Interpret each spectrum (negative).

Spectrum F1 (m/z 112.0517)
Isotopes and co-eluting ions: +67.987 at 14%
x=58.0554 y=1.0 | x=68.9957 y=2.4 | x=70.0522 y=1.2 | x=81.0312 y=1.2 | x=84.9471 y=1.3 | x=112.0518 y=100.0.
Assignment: C4H6N3O-; most likely C4H7N3O as [M-H]-. No structure assigned. Eluted at 4.6 min. CE 40.

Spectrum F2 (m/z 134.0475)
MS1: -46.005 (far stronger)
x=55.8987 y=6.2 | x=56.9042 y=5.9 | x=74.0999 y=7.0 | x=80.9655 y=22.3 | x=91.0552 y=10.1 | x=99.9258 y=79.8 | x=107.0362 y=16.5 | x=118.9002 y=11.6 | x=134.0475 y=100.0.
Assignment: Tentative composition C5H4N5-. Some main peaks are unassigned, so the spectrum may be mixed. Eluted at 4.6 min. CE 40.

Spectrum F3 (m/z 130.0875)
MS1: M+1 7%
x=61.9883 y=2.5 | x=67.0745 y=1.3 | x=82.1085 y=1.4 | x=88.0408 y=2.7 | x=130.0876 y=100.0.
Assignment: The ion is C6H12NO2-. Eluted at 4.7 min. CE 40.

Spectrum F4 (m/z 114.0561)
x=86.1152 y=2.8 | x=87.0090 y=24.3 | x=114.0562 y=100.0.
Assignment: The ion is C5H8NO2-. This scan alone may not settle the call. Eluted at 4.7 min. CE 40.

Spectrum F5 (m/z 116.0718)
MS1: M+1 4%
x=73.0297 y=6.4 C3H5O2- (C2H5N lost) | x=74.0249 y=3.1 C2H4NO2- (C3H6 lost) | x=99.9259 y=5.8 | x=116.0719 y=100.0 C5H10NO2- precursor.
Assignment: The ion is C5H10NO2-. This scan alone may not settle the call. Confidence 0.98. Eluted at 4.8 min. CE 40.

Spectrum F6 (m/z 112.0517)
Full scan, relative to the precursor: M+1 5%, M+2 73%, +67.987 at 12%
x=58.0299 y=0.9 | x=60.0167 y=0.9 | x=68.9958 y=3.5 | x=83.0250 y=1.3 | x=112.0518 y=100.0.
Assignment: C4H6N3O-; most likely C4H7N3O as [M-H]-. No structure assigned. Eluted at 4.8 min. CE 40.

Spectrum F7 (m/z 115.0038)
x=71.0140 y=100.0 C3H3O2- (CO2 lost) | x=71.0504 y=7.4 | x=73.0407 y=3.2 | x=115.0039 y=14.4 C4H3O4- precursor.
Assignment: C4H3O4-; most likely C4H4O4 as [M-H]-. No structure assigned. Confidence 0.87. The spectrum may be mixed. Eluted at 4.8 min. CE 40.
Chance of each structure for C4H4O4 [M-H]-: Fumaric acid, O=C(O)C=CC(=O)O 0.11; 3-hydroxy-4-oxobut-2-enoic acid, O=CC(O)=CC(=O)O 0.06; 2-methyl-3-oxooxirane-2-carboxylic acid, CC1(C(=O)O)OC1=O 0.03; other 0.80

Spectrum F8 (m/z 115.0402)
x=71.0140 y=100.0 C3H3O2- (C2H4O lost) | x=71.0505 y=8.1 C4H7O- (CO2 lost) | x=74.9267 y=3.1 | x=115.0403 y=8.9 C5H7O3- precursor.
Assignment: Tentatively 2-Oxopentanoic acid, CCCC(=O)C(=O)O or a related isomer (C5H8O3, [M-H]-). Confidence 0.52. The spectrum may be mixed. Eluted at 4.8 min. CE 40.
Chance of each structure for C5H8O3 [M-H]-: 2-Oxopentanoic acid, CCCC(=O)C(=O)O 0.41; 4-methyloxetane-2-carboxylic acid, CC1CC(C(=O)O)O1 0.06; O=C1CC(O)CC1O (in silico) 0.03; other 0.50

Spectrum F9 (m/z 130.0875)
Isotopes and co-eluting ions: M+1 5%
x=61.9882 y=1.4 | x=88.0408 y=2.5 C3H6NO2- (C3H6 lost) | x=130.0875 y=100.0 C6H12NO2- precursor.
Assignment: The ion is C6H12NO2-. This scan alone may not settle the call. Confidence 0.95. Eluted at 4.9 min. CE 40.

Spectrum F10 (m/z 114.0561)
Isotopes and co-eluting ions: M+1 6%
x=71.0140 y=100.0 C3H3O2- (C2H5N lost) | x=87.0091 y=14.0 | x=114.0562 y=65.3 C5H8NO2- precursor.
Assignment: C5H8NO2-; most likely C5H9NO2 as [M-H]-. No structure assigned. Confidence 0.89. Eluted at 4.9 min. CE 40.

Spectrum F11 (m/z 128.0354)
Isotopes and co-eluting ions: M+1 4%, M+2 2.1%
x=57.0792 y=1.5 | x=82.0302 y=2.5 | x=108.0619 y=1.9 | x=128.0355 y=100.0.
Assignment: The ion is C5H6NO3-. Eluted at 5.0 min. CE 40.

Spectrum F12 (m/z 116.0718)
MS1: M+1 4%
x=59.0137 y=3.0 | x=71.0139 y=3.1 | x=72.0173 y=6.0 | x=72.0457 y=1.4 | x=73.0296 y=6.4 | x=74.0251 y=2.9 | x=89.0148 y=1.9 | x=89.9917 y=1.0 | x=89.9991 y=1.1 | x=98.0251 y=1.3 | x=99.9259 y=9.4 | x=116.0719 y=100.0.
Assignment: The ion is C5H10NO2-. Eluted at 5.0 min. CE 40.

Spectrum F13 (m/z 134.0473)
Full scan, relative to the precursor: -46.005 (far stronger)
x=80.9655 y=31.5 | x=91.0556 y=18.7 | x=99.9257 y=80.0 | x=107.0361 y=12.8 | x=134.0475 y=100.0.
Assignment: Tentative composition C5H4N5-. Some main peaks are unassigned, so the spectrum may be mixed. Eluted at 5.1 min. CE 40.

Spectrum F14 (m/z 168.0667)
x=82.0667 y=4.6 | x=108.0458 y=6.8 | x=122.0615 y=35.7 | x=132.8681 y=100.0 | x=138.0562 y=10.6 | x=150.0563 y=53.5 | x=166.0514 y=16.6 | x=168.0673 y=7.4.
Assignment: The ion is C8H10NO3-. The spectrum may be mixed. Eluted at 5.1 min. CE 40.

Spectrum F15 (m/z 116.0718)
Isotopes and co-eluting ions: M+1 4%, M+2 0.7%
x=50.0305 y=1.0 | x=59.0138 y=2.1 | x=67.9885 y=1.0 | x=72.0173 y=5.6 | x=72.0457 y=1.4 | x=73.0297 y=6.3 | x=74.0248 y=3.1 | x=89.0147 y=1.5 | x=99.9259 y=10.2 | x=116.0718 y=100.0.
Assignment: The ion is C5H10NO2-. Eluted at 5.2 min. CE 40.

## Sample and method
Organism: Mus musculus
Acquired on: Thermo Q Exactive Plus Orbitrap
Study design: Bone marrow-derived macrophages from wild-type and ApoE-knockout mice were profiled by HILIC LC-MS metabolomics to test how ApoE affects mitochondrial and central carbon metabolism. Wild-type cells were also stimulated with IL-4.
Sample: material: bone marrow-derived macrophages; treatment: untreated; genotype: ApoE knockout; chromatography: HILIC; XBridge Amide (100 x 4.6mm, 3.5um)
Title: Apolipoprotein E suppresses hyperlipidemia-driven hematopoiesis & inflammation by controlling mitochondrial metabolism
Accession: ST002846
